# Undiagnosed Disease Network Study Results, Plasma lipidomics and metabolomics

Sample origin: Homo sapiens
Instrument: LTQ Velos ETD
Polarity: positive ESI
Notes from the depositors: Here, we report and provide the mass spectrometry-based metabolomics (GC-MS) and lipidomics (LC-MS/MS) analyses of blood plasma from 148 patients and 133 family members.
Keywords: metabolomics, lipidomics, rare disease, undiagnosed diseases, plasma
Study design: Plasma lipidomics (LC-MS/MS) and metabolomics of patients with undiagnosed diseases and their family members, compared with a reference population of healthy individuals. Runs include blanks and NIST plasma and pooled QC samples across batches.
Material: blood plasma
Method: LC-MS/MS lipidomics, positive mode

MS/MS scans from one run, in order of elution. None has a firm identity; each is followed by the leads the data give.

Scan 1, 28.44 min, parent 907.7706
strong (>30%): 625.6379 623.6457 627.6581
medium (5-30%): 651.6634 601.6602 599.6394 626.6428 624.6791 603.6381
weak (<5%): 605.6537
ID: The ion is C57H104NaO6+. This scan alone may not settle the call.

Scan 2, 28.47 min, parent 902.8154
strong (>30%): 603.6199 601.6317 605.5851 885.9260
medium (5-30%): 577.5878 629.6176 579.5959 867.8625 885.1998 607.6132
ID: Best ion formula, uncertain: C57H108NO6+.

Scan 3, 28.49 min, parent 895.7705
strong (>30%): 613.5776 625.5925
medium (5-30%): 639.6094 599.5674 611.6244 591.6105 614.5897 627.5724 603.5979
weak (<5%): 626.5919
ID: C56H104NaO6+; most likely C56H104O6 as [M+Na]+. No structure assigned. Likely class: Glycerolipids. This scan alone may not settle the call.
Assigned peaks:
  613.5776: C38H77O5+
  625.5925: C43H77O2+
  627.5724: C42H75O3+

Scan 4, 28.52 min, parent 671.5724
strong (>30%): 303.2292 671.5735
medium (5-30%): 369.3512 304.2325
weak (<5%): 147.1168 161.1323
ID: A weak lead: CE 18:2, C45H76O2, [M+Na]+.
Assigned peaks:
  147.1168: C11H15+
  161.1323: C12H17+
  303.2292: C18H32NaO2+
  369.3512: C27H45+
  671.5735: C45H76NaO2+ (precursor)

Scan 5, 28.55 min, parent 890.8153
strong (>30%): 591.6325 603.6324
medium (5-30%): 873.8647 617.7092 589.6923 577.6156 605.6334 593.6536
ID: The ion is C56H108NO6+. Likely class: Glycerolipids. This scan alone may not settle the call.

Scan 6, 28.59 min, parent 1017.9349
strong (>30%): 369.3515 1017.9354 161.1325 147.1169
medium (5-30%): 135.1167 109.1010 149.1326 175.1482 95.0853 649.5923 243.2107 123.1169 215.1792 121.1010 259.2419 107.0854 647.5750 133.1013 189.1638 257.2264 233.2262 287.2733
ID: By mass alone: 161.1325 C12H17+, 149.1326 C11H17+, 147.1169 C11H15+, 135.1167 C10H15+, 133.1013 C10H13+, 123.1169 C9H15+, 121.1010 C9H13+, 109.1010 C8H13+, 107.0854 C8H11+, 95.0853 C7H11+. No confident formula. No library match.

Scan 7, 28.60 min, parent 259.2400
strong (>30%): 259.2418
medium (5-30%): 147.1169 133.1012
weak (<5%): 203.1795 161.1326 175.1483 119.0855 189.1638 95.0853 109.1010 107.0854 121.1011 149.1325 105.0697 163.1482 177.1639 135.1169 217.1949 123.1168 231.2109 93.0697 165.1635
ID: By mass alone: 123.1168 C9H15+, 119.0855 C9H11+, 109.1010 C8H13+, 107.0854 C8H11+, 105.0697 C8H9+, 95.0853 C7H11+, 93.0697 C7H9+. No confident formula. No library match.

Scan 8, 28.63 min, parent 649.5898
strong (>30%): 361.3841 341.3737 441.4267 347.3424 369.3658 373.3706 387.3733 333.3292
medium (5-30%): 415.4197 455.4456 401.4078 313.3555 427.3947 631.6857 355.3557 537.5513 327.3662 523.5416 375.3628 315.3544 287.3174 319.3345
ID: Best ion formula, uncertain: C45H77O2+. This scan alone may not settle the call. Much of the strong signal is not assigned to this ion.

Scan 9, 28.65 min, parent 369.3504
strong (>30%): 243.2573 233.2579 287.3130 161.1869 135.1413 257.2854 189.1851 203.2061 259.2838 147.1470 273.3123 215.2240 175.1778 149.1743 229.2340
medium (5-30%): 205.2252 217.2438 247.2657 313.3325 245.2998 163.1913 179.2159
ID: The ion is C27H45+. This scan alone may not settle the call. Much of the strong signal is not assigned to this ion.

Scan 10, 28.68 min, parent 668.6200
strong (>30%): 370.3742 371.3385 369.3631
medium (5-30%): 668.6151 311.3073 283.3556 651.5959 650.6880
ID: Best ion formula, uncertain: C41H82NO5+. This scan alone may not settle the call.

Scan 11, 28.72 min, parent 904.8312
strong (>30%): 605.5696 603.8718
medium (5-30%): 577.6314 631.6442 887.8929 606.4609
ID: Best ion formula, uncertain: C57H110NO6+. This scan alone may not settle the call.

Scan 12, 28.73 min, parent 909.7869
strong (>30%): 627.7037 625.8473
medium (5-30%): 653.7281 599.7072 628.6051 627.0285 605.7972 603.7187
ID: The ion is C57H106NaO6+. This scan alone may not settle the call.

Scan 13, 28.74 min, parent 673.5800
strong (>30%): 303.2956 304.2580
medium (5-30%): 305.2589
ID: Best ion formula, uncertain: C45H76NaO2+. The selected precursor is its M+2 isotope peak.

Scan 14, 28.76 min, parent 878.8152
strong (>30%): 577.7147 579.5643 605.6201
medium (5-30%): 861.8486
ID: Best ion formula, uncertain: C55H108NO6+.

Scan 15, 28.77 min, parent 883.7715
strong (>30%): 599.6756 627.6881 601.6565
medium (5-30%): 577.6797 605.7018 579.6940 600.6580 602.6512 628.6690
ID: The ion is C55H104NaO6+. This scan alone may not settle the call.
